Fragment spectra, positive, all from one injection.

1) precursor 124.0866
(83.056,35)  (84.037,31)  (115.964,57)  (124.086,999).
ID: Ion formula C6H10N3+; adduct and structure open. This scan alone may not settle the call. Elutes at 11.0 min.

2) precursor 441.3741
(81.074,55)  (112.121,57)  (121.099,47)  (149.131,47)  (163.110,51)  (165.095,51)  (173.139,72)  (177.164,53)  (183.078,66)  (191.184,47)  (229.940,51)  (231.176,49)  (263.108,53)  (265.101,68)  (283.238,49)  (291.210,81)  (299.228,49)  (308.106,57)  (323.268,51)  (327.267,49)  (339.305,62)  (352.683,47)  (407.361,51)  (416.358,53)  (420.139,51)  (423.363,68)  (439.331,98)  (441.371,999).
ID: Tentative composition C30H49O2+. This scan alone may not settle the call. Elutes at 11.0 min.

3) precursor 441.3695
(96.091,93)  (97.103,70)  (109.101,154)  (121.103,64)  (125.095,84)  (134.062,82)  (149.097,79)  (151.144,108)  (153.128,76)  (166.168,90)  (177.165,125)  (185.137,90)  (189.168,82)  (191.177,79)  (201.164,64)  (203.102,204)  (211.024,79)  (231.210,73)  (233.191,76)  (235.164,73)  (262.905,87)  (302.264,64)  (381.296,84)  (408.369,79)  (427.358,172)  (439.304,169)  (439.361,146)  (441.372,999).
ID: Tentative composition C30H49O2+. Elutes at 11.0 min.

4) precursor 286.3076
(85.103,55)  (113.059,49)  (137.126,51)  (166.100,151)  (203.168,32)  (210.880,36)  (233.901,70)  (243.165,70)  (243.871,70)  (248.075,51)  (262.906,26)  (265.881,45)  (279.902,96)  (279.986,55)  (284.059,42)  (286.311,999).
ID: Tentative composition C18H40NO+. This scan alone may not settle the call. Elutes at 11.0 min.

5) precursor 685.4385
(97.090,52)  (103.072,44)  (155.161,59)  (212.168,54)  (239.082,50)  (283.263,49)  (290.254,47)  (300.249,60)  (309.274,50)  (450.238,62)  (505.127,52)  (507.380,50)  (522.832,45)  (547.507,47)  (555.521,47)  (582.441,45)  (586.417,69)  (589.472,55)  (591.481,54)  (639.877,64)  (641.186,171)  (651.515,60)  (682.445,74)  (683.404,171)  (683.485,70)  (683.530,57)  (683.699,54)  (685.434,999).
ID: Tentative composition C42H63NaO4P+. Another ion of the same compound would help confirm this. Elutes at 11.1 min.

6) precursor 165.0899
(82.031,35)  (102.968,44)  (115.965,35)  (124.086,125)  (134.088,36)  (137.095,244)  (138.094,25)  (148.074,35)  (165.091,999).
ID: Tentative composition C10H13O2+. Estimated probability 0.73. Elutes at 11.1 min.
Structure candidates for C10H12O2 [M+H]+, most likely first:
- 4-oxotricyclo[3.3.1.03,7]nonane-1-carbaldehyde, O=CC12CC3CC(C1)C(C2)C3=O, p=7%
- 6-oxotricyclo[3.3.1.03,7]nonane-3-carbaldehyde, O=CC12CC3CC(C1)C(=O)C2C3, p=6%
- 2,3,4,6,7,8-hexahydronaphthalene-1,5-dione, O=C1CCCC2=C1CCCC2=O, p=6%
- none of these, p=81%
Peak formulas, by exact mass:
- 137.095 = C9H13O+
- 165.091 = C10H13O2+ (precursor)

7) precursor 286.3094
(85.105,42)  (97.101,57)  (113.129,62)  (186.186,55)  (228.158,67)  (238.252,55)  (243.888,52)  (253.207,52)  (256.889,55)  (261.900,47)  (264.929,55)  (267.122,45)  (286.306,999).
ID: Tentative composition C18H40NO+. This scan alone may not settle the call. Elutes at 11.1 min.

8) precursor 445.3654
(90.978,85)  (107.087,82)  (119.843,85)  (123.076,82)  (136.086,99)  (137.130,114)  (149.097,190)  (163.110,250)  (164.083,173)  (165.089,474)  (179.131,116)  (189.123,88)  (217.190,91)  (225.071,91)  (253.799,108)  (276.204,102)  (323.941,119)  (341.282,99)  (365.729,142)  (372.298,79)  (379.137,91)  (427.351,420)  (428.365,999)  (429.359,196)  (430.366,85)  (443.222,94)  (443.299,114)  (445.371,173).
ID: Tentative composition C29H49O3+. Estimated probability 0.83. Elutes at 11.1 min.
Peak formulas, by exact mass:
- 107.087 = C8H11+
- 137.130 = C10H17+
- 149.097 = C10H13O+
- 163.110 = C11H15O+
- 165.089 = C10H13O2+
- 341.282 = C24H37O+
- 427.351 = C29H47O2+
- 445.371 = C29H49O3+ (precursor)

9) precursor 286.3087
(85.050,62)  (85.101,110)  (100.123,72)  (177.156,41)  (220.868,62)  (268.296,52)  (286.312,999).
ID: Tentative composition C18H40NO+. Estimated probability 0.75. Elutes at 11.1 min.
Structure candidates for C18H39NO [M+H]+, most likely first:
- 2-(ethylamino)hexadecan-1-ol, CCCCCCCCCCCCCCC(CO)NCC, p=5%
- none of these, p=95%
Peak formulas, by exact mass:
- 85.101 = C6H13+
- 268.296 = C18H38N+
- 286.312 = C18H40NO+ (precursor)

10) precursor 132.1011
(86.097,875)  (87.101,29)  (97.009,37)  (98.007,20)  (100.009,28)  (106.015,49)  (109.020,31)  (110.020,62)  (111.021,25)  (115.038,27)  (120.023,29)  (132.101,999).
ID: Tentatively Leucine, CC(C)CC(N)C(=O)O or a related isomer (C6H13NO2, [M+H]+). This scan alone may not settle the call. Estimated probability 0.58. Elutes at 11.2 min.
Structure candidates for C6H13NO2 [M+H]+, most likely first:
- Leucine, CC(C)CC(N)C(=O)O, p=58%
- Isoleucine, CCC(C)C(N)C(=O)O, p=8%
- none of these, p=34%
Peak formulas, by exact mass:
- 86.097 = C5H12N+
- 132.101 = C6H14NO2+ (precursor)

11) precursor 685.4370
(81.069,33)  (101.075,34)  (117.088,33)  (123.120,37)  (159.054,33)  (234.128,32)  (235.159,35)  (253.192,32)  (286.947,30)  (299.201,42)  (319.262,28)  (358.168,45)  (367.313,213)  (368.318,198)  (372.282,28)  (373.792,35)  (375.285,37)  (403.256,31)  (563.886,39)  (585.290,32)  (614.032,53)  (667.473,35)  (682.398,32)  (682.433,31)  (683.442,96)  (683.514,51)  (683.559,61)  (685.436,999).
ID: Tentative composition C42H63NaO4P+. Another ion of the same compound would help confirm this. Elutes at 11.2 min.

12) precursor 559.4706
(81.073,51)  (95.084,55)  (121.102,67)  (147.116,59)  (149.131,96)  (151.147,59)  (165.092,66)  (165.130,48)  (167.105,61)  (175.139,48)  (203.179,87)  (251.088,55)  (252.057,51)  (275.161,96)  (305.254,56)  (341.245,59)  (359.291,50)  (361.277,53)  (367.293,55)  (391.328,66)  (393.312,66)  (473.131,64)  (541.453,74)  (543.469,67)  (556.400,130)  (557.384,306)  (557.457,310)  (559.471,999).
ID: Tentative composition C36H63O4+. This scan alone may not settle the call. Elutes at 11.2 min.

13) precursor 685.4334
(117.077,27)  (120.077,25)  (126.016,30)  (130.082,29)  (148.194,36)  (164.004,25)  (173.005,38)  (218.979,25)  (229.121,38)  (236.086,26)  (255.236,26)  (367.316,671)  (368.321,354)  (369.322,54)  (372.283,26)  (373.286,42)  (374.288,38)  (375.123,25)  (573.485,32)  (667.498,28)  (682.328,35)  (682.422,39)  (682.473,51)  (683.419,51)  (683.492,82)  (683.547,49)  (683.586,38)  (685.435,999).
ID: Tentative composition C42H63NaO4P+. Another ion of the same compound would help confirm this. Elutes at 11.2 min.

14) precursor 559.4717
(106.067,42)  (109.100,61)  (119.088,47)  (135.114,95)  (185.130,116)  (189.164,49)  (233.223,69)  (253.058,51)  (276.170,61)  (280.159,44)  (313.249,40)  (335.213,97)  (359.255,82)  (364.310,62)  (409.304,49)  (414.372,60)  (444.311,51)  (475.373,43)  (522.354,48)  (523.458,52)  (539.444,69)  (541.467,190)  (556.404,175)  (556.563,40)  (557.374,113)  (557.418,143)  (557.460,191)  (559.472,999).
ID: Tentative composition C36H63O4+. This scan alone may not settle the call. Elutes at 11.2 min.

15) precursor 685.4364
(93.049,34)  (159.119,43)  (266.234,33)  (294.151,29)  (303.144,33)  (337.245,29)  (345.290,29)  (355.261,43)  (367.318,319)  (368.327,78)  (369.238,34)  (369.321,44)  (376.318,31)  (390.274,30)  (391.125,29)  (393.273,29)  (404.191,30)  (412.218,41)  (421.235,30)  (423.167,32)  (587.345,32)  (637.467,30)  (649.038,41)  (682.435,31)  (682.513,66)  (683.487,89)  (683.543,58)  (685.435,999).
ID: Tentative composition C42H63NaO4P+. Another ion of the same compound would help confirm this. Elutes at 11.2 min.

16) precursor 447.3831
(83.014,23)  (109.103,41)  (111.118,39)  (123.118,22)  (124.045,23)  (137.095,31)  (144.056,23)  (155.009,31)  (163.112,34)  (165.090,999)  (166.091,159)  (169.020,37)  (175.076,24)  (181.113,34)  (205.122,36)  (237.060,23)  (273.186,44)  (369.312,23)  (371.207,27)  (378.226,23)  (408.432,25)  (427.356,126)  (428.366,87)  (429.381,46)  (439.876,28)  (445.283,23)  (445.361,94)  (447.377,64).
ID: Tentatively Cc1c(C)c2c(c(C)c1O)CCC(C)(CCCC(C)CC(O)CC(C)CCCC(C)C)O2 or a related isomer (C29H50O3, [M+H]+). Likely class: Prenol lipids. Estimated probability 0.52. Elutes at 11.2 min.
Structure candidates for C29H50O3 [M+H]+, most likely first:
- 13-hydroxy-alpha-tocopherol, Cc1c(C)c2c(c(C)c1O)CCC(C)(CCCC(C)CCCC(C)CCCC(C)CO)O2, p=30%
- Cc1c(C)c2c(c(C)c1O)CCC(C)(CCCC(C)CC(O)CC(C)CCCC(C)C)O2, p=11%
- Cc1c(C)c2c(c(C)c1O)CCC(C)(CCCC(C)CCCC(C)CCCC(C)(C)O)O2, p=6%
- Tocopherylquinone, CC1=C(C)C(=O)C(CCC(C)(O)CCCC(C)CCCC(C)CCCC(C)C)=C(C)C1=O, p=3%
- none of these, p=50%
Peak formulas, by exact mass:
- 109.103 = C8H13+
- 165.090 = C10H13O2+
- 447.377 = C29H51O3+ (precursor)

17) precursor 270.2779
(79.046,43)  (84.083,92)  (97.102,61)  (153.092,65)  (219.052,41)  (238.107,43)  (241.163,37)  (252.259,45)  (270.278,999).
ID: Tentative composition C17H36NO+. Elutes at 11.3 min.

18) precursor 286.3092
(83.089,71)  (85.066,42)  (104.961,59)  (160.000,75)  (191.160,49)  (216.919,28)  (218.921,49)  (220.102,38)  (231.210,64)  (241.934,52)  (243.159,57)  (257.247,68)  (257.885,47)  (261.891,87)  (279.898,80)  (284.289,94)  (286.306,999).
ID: Tentative composition C18H40NO+. This scan alone may not settle the call. Elutes at 11.4 min.

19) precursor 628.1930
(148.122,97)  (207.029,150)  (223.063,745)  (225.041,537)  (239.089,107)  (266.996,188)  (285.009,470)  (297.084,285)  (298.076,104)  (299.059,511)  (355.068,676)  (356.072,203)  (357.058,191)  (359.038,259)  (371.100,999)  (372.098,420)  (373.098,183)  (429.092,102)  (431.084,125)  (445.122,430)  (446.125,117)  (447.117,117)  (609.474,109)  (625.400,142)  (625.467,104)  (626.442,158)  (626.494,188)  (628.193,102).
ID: Reads as siloxane background ion. Estimated probability 0.95. Elutes at 11.4 min.

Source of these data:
Organism: Mus musculus
Instrument: maXis
Preparation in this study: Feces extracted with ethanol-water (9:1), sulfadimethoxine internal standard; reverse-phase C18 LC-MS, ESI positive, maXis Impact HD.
Time: 5 months
Health: FVB, NASH driven HCC, no IgA
Treatment: high-fat diet
Material: feces
Genotype: Iga knockout
Method: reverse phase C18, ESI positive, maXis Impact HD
Antibiotics: none
Strain: FVB
Extract: ethanol-water (9:1)
Title: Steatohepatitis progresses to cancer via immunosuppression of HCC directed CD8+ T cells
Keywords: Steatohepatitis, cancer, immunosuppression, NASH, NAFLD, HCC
